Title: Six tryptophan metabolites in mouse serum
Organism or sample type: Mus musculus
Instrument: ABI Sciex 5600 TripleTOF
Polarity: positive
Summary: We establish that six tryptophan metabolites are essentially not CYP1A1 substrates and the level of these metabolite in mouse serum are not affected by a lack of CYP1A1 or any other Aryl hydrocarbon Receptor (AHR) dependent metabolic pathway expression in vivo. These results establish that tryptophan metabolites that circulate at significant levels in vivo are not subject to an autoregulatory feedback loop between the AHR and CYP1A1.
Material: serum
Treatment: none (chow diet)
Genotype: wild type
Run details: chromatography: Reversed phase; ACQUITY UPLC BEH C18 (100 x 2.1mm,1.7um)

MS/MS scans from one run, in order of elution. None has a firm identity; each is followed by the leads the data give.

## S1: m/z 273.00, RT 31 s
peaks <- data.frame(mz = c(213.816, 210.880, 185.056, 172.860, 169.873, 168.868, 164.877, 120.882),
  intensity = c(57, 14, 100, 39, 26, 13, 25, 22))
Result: Likely inorganic or metal-containing ion. This scan alone may not settle the call.

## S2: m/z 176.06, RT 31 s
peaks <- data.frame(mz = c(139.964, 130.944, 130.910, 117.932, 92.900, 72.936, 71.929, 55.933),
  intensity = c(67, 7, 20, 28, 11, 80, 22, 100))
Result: Likely inorganic or metal-containing ion.

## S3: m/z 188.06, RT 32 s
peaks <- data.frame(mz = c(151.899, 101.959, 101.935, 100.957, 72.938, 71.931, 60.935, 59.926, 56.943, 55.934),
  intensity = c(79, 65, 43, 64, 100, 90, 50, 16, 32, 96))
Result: Likely inorganic or metal-containing ion. This scan alone may not settle the call.

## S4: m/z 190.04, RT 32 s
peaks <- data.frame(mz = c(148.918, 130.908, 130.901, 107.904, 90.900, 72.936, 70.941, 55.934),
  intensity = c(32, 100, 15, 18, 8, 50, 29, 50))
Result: Likely inorganic or metal-containing ion. This scan alone may not settle the call.

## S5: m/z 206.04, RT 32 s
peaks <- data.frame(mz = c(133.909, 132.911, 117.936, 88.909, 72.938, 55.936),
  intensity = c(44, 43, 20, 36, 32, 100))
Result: Likely inorganic or metal-containing ion. This scan alone may not settle the call.

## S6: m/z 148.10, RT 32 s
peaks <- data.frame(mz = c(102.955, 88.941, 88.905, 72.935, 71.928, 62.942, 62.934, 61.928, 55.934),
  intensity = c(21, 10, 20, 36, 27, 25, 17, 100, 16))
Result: Likely inorganic or metal-containing ion. This scan alone may not settle the call.

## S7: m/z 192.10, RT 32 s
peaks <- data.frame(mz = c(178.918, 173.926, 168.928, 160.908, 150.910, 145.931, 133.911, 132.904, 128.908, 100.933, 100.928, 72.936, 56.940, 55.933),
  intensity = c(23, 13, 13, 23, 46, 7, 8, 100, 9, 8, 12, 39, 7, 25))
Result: Likely inorganic or metal-containing ion.

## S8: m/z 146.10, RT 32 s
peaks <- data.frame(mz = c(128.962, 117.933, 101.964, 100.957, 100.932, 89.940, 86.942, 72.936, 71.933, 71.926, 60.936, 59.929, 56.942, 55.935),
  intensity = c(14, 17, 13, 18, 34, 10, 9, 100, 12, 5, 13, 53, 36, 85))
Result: Likely inorganic or metal-containing ion.

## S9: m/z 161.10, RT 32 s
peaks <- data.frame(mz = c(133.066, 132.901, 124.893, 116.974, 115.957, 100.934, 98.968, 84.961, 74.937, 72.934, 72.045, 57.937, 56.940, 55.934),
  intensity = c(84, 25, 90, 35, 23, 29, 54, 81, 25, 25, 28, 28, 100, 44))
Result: Likely inorganic or metal-containing ion.

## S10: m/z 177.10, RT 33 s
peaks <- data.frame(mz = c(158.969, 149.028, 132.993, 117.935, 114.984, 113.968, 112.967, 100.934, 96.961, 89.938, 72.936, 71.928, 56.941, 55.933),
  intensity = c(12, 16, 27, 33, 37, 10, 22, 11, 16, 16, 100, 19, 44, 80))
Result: Likely inorganic or metal-containing ion.

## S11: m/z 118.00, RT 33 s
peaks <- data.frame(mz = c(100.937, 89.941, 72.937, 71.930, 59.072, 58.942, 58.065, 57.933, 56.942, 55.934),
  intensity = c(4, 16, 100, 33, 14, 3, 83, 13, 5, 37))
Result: Likely inorganic or metal-containing ion.

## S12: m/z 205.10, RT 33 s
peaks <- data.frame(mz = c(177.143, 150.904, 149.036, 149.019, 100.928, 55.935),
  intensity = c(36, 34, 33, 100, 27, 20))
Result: Likely inorganic or metal-containing ion. This scan alone may not settle the call.

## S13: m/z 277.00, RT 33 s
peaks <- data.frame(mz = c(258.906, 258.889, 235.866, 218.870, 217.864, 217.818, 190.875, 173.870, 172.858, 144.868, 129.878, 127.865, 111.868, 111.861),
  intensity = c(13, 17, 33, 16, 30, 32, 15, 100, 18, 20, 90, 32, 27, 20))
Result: Likely inorganic or metal-containing ion.

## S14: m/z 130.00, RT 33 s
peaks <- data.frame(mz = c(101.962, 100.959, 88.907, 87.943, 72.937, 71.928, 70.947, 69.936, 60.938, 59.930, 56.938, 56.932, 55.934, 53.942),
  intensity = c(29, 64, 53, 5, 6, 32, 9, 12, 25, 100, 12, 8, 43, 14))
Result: Likely inorganic or metal-containing ion.

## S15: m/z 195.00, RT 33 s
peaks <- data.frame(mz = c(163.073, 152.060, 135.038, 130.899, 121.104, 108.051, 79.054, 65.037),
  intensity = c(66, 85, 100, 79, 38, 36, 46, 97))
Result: Likely inorganic or metal-containing ion. This scan alone may not settle the call.

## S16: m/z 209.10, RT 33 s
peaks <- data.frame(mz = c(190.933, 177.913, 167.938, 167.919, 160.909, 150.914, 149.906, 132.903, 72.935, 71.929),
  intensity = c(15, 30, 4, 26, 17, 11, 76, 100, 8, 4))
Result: Likely inorganic or metal-containing ion.

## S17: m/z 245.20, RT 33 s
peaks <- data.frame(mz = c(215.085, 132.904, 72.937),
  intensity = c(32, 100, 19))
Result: Likely inorganic or metal-containing ion. This scan alone may not settle the call.

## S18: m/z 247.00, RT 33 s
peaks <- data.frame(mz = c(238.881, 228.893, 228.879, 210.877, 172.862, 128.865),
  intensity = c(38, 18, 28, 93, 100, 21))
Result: Likely inorganic or metal-containing ion.

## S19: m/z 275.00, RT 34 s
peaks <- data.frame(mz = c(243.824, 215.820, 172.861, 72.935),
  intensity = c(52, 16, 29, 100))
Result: Likely inorganic or metal-containing ion. This scan alone may not settle the call.

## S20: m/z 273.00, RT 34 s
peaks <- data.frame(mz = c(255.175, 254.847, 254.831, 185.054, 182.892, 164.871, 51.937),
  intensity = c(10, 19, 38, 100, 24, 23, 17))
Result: Likely inorganic or metal-containing ion. This scan alone may not settle the call. The spectrum may be mixed.

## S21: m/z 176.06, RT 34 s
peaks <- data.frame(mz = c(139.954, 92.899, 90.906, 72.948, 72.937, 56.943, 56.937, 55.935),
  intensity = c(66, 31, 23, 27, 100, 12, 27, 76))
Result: Likely inorganic or metal-containing ion.

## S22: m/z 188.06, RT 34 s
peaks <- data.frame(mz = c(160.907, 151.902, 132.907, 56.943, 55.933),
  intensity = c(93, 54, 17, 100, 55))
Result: Likely inorganic or metal-containing ion. This scan alone may not settle the call.

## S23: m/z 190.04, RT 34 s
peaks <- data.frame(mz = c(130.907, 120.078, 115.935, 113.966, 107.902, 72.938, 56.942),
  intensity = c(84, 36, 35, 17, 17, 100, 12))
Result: Likely inorganic or metal-containing ion. This scan alone may not settle the call.

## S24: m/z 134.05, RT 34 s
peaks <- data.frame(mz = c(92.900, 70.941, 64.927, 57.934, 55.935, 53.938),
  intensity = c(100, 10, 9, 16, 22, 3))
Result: Likely inorganic or metal-containing ion.

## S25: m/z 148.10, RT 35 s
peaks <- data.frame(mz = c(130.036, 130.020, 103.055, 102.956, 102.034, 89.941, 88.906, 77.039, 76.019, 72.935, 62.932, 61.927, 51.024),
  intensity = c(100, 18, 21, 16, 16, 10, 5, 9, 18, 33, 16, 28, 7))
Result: Likely inorganic or metal-containing ion. This scan alone may not settle the call.

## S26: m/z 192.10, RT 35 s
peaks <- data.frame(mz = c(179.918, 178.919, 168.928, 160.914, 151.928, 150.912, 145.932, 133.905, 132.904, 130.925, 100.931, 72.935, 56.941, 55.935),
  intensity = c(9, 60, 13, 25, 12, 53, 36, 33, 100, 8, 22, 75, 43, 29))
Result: Likely inorganic or metal-containing ion.

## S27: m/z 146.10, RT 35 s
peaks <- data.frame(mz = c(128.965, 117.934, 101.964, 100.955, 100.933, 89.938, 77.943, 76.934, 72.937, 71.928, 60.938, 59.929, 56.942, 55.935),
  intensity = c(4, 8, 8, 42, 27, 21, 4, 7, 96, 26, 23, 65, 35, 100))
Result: Likely inorganic or metal-containing ion. The spectrum may be mixed.

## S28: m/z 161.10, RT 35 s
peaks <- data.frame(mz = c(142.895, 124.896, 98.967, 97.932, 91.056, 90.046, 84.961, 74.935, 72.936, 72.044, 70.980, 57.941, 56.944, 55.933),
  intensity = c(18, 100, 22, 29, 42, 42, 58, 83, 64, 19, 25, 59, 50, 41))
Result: Likely inorganic or metal-containing ion. This scan alone may not settle the call.

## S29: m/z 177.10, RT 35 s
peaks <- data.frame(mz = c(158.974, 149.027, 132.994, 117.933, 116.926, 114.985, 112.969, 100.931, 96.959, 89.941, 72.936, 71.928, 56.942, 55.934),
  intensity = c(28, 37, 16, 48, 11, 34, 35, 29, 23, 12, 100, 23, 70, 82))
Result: Likely inorganic or metal-containing ion.
